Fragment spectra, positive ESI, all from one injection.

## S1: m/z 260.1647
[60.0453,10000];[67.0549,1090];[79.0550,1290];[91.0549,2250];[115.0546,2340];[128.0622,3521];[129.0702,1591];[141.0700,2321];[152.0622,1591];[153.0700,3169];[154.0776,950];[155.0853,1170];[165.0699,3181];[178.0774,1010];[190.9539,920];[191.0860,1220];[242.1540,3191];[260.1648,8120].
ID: Likely formula C16H21NO2 ([M+H]+, ion C16H22NO2+). Collision energy 27.5.
Annotated peaks: 260.1648 C16H22NO2+ (precursor) | 242.1540 C16H20NO+ (H2O lost) | 178.0774 C14H10+• | 165.0699 C13H9+ (C3H13NO2 lost) | 155.0853 C12H11+ | 141.0700 C11H9+ | 129.0702 C10H9+ | 128.0622 C10H8+• | 115.0546 C9H7+ | 91.0549 C7H7+ | 79.0550 C6H7+ | 67.0549 C5H7+ | 60.0453 C2H6NO+

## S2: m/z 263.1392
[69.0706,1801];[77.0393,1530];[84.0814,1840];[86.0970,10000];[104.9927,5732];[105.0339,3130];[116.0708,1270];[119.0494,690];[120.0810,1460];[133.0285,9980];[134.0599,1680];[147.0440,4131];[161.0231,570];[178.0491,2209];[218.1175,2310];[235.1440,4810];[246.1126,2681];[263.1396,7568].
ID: Likely formula C14H18N2O3 ([M+H]+, ion C14H19N2O3+). Collision energy 27.5.
Annotated peaks: 263.1396 C14H19N2O3+ (precursor) | 246.1126 C14H16NO3+ (NH3 lost) | 235.1440 C13H19N2O2+ (CO lost) | 218.1175 C13H16NO2+ (CH3NO lost) | 161.0231 C9H5O3+ | 147.0440 C9H7O2+ | 134.0599 C8H8NO+ | 133.0285 C8H5O2+ | 120.0810 C8H10N+ | 119.0494 C8H7O+ | 116.0708 C5H10NO2+ | 105.0339 C7H5O+ | 86.0970 C5H12N+ | 84.0814 C5H10N+ | 77.0393 C6H5+ | 69.0706 C5H9+

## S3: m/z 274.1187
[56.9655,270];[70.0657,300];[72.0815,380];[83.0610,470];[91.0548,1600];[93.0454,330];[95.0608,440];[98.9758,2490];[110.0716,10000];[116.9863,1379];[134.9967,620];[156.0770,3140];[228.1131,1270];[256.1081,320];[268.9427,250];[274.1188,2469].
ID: [M+H]+ of C14H15N3O3; best candidate, uncertain: O=C(Cc1ccccc1)NC(Cc1cnc[nH]1)C(=O)O. Class: Carboxylic acids and derivatives. Collision energy 27.5.
Structure candidates for C14H15N3O3 [M+H]+, most likely first: O=C(Cc1ccccc1)NC(Cc1cnc[nH]1)C(=O)O: 0.60 | not listed: 0.40
Annotated peaks: 274.1188 C14H16N3O3+ (precursor) | 228.1131 C13H14N3O+ (CH2O2 lost) | 156.0770 C6H10N3O2+ | 110.0716 C5H8N3+ | 95.0608 C5H7N2+ | 91.0548 C7H7+ | 83.0610 C4H7N2+

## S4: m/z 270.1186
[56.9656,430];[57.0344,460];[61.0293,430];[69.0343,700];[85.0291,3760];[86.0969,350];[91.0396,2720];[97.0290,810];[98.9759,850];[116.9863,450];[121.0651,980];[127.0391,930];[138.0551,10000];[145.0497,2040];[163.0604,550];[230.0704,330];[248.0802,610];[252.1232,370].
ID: Ion formula probably C9H20NO8+. Collision energy 27.5.
Annotated peaks: 163.0604 C6H11O5+ | 145.0497 C6H9O4+ | 138.0551 C7H8NO2+ | 127.0391 C6H7O3+ | 121.0651 C8H9O+ | 97.0290 C5H5O2+ | 91.0396 C3H7O3+ | 85.0291 C4H5O2+ | 69.0343 C4H5O+ | 61.0293 C2H5O2+ | 57.0344 C3H5O+

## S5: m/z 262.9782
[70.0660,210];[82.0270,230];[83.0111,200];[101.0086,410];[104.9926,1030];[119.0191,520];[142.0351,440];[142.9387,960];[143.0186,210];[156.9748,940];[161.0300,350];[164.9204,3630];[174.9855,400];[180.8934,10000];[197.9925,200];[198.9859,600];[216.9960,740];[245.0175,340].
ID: Reads as inorganic or metal-containing ion. Collision energy 27.5.

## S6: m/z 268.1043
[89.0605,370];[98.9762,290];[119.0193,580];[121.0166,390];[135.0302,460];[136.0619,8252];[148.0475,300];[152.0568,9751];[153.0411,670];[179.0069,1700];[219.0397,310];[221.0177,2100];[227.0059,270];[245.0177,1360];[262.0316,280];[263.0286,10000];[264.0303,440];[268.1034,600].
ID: Likely formula C10H13N5O4 ([M+H]+, ion C10H14N5O4+). Collision energy 27.5.
Structure candidates for C10H13N5O4 [M+H]+, most likely first: Nc1nc(=O)c2ncn(C3OC(CO)CC3O)c2[nH]1: 0.14 | Oxetanocin G, N=c1nc(O)c2ncn(C3OC(CO)C3CO)c2[nH]1: 0.08 | 2'-Deoxyguanosine, N=c1nc(O)c2ncn(C3CC(O)C(CO)O3)c2[nH]1: 0.05 | Nc1[nH]c(=O)nc2c1ncn2C1OC(CO)CC1O: 0.03 | Nc1c2ncn(C3OC(CO)CC3O)c2nc[n+]1[O-] (in silico): 0.03 | not listed: 0.67
Annotated peaks: 268.1034 C10H14N5O4+ (precursor) | 153.0411 C5H5N4O2+ | 152.0568 C5H6N5O+ | 136.0619 C5H6N5+ | 135.0302 C5H3N4O+

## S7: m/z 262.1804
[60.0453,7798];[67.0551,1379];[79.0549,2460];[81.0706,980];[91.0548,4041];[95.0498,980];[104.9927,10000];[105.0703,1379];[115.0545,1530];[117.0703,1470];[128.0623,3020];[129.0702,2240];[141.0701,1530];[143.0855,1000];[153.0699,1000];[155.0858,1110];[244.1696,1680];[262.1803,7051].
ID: Ion formula C16H24NO2+; adduct and structure open. Collision energy 27.5.
Annotated peaks: 262.1803 C16H24NO2+ (precursor) | 244.1696 C16H22NO+ (H2O lost) | 143.0855 C11H11+ | 141.0701 C11H9+ | 129.0702 C10H9+ | 128.0623 C10H8+• | 117.0703 C9H9+ | 115.0545 C9H7+ | 105.0703 C8H9+ | 95.0498 C6H7O+ | 91.0548 C7H7+ | 81.0706 C6H9+ | 79.0549 C6H7+ | 67.0551 C5H7+ | 60.0453 C2H6NO+

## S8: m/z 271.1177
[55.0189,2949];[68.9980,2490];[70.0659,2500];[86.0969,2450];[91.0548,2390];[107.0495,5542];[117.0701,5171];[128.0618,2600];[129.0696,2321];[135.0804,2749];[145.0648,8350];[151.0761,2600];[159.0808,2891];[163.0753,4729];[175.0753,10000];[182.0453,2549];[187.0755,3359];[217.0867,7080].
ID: Neutral losses: 3 H2O to 217.0867, C6H12O6 to 91.0548. Fragments with one fitting formula: 151.0761 C9H11O2+, 135.0804 C9H11O+, 117.0701 C9H9+, 107.0495 C7H7O+, 91.0548 C7H7+, 86.0969 C5H12N+. Commonly read as 91.0548 (benzyl or tropylium), 86.0969 (leucine or isoleucine immonium), though other structures fit. No confident formula. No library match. Collision energy 27.5.

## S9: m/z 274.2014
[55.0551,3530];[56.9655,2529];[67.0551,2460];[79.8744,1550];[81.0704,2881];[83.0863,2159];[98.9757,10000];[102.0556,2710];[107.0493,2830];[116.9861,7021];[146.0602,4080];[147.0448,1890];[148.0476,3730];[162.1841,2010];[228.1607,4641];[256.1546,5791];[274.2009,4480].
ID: Neutral losses: C2H6O to 228.1607. Fragments with one fitting formula: 102.0556 C4H8NO2+, 81.0704 C6H9+. No confident formula. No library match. Collision energy 27.5.

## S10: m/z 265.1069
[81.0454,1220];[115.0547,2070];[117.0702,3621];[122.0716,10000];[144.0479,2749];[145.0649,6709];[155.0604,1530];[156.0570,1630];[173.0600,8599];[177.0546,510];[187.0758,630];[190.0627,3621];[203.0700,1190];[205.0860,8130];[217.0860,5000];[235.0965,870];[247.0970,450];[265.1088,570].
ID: Ion formula C14H17O5+; adduct and structure open. Collision energy 27.5.
Annotated peaks: 265.1088 C14H17O5+ (precursor) | 247.0970 C14H15O4+ (H2O lost) | 235.0965 C13H15O4+ (CH2O lost) | 217.0860 C13H13O3+ (CH4O2 lost) | 205.0860 C12H13O3+ (C2H4O2 lost) | 203.0700 C12H11O3+ (C2H6O2 lost) | 190.0627 C11H10O3+• | 187.0758 C12H11O2+ (C2H6O3 lost) | 177.0546 C10H9O3+ (C4H8O2 lost) | 173.0600 C11H9O2+ (C3H8O3 lost) | 156.0570 C11H8O+• | 145.0649 C10H9O+ | 117.0702 C9H9+ | 115.0547 C9H7+

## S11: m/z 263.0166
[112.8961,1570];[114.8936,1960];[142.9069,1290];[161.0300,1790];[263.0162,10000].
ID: Reads as inorganic or metal-containing ion. Collision energy 27.5.

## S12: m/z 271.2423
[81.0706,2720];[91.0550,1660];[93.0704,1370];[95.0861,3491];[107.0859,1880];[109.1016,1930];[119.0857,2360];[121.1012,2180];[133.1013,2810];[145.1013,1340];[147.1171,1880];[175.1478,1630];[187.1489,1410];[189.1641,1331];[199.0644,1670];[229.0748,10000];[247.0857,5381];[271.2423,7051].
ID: Ion formula C20H31+; adduct and structure open. Collision energy 27.5.
Annotated peaks: 271.2423 C20H31+ (precursor) | 189.1641 C14H21+ (C6H10 lost) | 187.1489 C14H19+ (C6H12 lost) | 175.1478 C13H19+ (C7H12 lost) | 147.1171 C11H15+ | 145.1013 C11H13+ | 133.1013 C10H13+ | 121.1012 C9H13+ | 119.0857 C9H11+ | 109.1016 C8H13+ | 107.0859 C8H11+ | 95.0861 C7H11+ | 93.0704 C7H9+ | 91.0550 C7H7+ | 81.0706 C6H9+

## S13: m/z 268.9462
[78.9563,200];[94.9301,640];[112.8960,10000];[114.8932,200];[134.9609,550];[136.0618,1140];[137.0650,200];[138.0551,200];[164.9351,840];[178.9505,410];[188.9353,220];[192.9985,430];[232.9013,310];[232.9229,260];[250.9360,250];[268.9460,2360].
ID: Reads as inorganic or metal-containing ion. Collision energy 27.5.

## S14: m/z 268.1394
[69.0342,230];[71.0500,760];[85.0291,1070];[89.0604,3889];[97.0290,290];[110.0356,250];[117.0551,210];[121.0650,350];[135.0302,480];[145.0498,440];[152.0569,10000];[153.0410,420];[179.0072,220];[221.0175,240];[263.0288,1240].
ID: Ion formula probably C10H22NO7+. The call may need more than this one scan. Collision energy 27.5.

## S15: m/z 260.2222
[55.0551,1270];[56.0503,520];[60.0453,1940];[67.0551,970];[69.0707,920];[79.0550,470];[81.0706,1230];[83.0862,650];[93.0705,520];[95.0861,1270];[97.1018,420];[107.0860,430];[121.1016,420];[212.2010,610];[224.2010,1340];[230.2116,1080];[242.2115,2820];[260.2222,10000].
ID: Likely formula C14H29NO3 ([M+H]+, ion C14H30NO3+). Collision energy 27.5.
Structure candidates for C14H29NO3 [M+H]+, most likely first: NC(CO)C(=O)CCCCCCCCCCCO (in silico): 0.12 | 2-(hydroxymethyl)-5-nonylpyrrolidine-3,4-diol, CCCCCCCCCC1NC(CO)C(O)C1O: 0.06 | not listed: 0.82
Annotated peaks: 260.2222 C14H30NO3+ (precursor) | 242.2115 C14H28NO2+ (H2O lost) | 230.2116 C13H28NO2+ (CH2O lost) | 224.2010 C14H26NO+ (2 H2O lost) | 212.2010 C13H26NO+ (CH4O2 lost) | 121.1016 C9H13+ | 107.0860 C8H11+ | 97.1018 C7H13+ | 95.0861 C7H11+ | 93.0705 C7H9+ | 83.0862 C6H11+ | 81.0706 C6H9+ | 79.0550 C6H7+ | 69.0707 C5H9+ | 67.0551 C5H7+ | 60.0453 C2H6NO+ | 56.0503 C3H6N+ | 55.0551 C4H7+

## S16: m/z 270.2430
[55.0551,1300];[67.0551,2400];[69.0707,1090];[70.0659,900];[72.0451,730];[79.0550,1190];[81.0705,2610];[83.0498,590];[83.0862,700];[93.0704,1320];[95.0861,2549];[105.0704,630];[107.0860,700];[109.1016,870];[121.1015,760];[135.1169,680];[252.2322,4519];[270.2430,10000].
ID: Likely formula C16H31NO2 ([M+H]+, ion C16H32NO2+). Collision energy 27.5.
Annotated peaks: 270.2430 C16H32NO2+ (precursor) | 252.2322 C16H30NO+ (H2O lost) | 135.1169 C10H15+ | 121.1015 C9H13+ | 109.1016 C8H13+ | 107.0860 C8H11+ | 105.0704 C8H9+ | 95.0861 C7H11+ | 93.0704 C7H9+ | 83.0862 C6H11+ | 83.0498 C5H7O+ | 81.0705 C6H9+ | 79.0550 C6H7+ | 72.0451 C3H6NO+ | 70.0659 C4H8N+ | 69.0707 C5H9+ | 67.0551 C5H7+ | 55.0551 C4H7+

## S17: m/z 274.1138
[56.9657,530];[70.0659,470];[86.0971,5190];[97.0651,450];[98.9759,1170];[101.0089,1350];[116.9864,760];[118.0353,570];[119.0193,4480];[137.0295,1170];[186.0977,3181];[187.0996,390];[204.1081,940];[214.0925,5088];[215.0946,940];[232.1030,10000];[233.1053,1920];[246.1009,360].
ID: Neutral losses: C2H2O to 232.1030, C2H4O2 to 214.0925. No confident formula. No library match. Collision energy 27.5.

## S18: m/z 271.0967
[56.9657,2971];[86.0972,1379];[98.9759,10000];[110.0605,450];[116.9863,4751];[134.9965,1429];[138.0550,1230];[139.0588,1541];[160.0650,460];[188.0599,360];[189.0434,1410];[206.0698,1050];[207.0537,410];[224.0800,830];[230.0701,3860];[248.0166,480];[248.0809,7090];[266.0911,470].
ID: Likely calcium adduct ion: CaC10H19N2O4+. Collision energy 27.5.

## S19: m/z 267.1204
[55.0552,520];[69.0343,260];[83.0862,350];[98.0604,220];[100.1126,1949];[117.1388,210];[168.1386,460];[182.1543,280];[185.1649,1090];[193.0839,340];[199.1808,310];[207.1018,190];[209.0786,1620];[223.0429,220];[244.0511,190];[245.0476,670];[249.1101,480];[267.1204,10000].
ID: Ion formula probably C12H20NaO5+. Collision energy 27.5.

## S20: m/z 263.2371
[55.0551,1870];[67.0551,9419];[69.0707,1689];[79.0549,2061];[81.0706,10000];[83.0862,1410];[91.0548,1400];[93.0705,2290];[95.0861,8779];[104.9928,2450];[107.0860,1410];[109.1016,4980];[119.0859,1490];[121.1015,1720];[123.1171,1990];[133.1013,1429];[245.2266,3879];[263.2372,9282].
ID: Ion formula C18H31O+; adduct and structure open. Class: Fatty Acyls. Collision energy 27.5.
Annotated peaks: 263.2372 C18H31O+ (precursor) | 245.2266 C18H29+ (H2O lost) | 133.1013 C10H13+ | 123.1171 C9H15+ | 121.1015 C9H13+ | 119.0859 C9H11+ | 109.1016 C8H13+ | 107.0860 C8H11+ | 95.0861 C7H11+ | 93.0705 C7H9+ | 91.0548 C7H7+ | 83.0862 C6H11+ | 81.0706 C6H9+ | 79.0549 C6H7+ | 69.0707 C5H9+ | 67.0551 C5H7+ | 55.0551 C4H7+

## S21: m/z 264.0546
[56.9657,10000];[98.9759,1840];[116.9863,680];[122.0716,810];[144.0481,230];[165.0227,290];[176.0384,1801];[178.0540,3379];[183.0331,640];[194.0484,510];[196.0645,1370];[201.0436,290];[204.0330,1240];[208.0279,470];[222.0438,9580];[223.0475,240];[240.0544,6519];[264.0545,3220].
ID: Likely calcium adduct ion: CaC11H14NO4+. Collision energy 27.5.

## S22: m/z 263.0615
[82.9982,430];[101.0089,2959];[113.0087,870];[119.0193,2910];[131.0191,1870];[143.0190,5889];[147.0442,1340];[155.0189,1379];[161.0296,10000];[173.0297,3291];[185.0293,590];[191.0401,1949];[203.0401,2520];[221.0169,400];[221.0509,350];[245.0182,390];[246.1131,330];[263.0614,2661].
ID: Neutral losses: C2H4O2 to 203.0401, C5H8O4 to 131.0191, C6H10O5 to 101.0089. No confident formula. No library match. Collision energy 27.5.

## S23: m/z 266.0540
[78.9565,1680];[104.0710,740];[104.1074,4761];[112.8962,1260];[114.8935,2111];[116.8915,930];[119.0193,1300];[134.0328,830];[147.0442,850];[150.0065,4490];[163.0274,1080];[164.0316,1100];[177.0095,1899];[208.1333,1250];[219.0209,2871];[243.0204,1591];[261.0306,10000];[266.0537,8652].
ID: Fragments with one fitting formula: 104.0710 C4H10NO2+. No confident formula. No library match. Collision energy 27.5.

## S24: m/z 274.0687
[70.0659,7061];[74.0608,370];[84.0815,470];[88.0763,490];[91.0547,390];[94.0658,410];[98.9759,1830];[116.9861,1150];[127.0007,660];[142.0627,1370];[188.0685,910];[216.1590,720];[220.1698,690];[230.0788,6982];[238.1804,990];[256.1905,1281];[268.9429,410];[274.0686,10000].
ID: Ion formula probably C12H13NNaO5+. Collision energy 27.5.
Annotated peaks: 274.0686 C12H13NNaO5+ (precursor) | 230.0788 C11H13NNaO3+ (CO2 lost) | 188.0685 C9H11NNaO2+ (C3H2O3 lost) | 142.0627 C8H9NNa+ | 127.0007 C3H4NaO4+ | 94.0658 C6H8N+ | 91.0547 C7H7+ | 88.0763 C4H10NO+ | 84.0815 C5H10N+ | 74.0608 C3H8NO+ | 70.0659 C4H8N+

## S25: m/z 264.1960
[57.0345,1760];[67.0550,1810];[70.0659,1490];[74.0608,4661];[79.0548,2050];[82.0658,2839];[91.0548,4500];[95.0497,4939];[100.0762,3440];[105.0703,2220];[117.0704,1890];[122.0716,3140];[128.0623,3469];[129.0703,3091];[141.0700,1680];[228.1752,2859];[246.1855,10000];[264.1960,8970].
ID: Likely formula C16H25NO2 ([M+H]+, ion C16H26NO2+). Collision energy 27.5.
Annotated peaks: 264.1960 C16H26NO2+ (precursor) | 246.1855 C16H24NO+ (H2O lost) | 228.1752 C16H22N+ (2 H2O lost) | 141.0700 C11H9+ | 129.0703 C10H9+ | 128.0623 C10H8+• | 117.0704 C9H9+ | 105.0703 C8H9+ | 100.0762 C5H10NO+ | 95.0497 C6H7O+ | 91.0548 C7H7+ | 82.0658 C5H8N+ | 79.0548 C6H7+ | 74.0608 C3H8NO+ | 70.0659 C4H8N+ | 67.0550 C5H7+ | 57.0345 C3H5O+

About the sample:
Study organism: Sagittaria trifolia
Mass spectrometer: Q Exactive
Dataset: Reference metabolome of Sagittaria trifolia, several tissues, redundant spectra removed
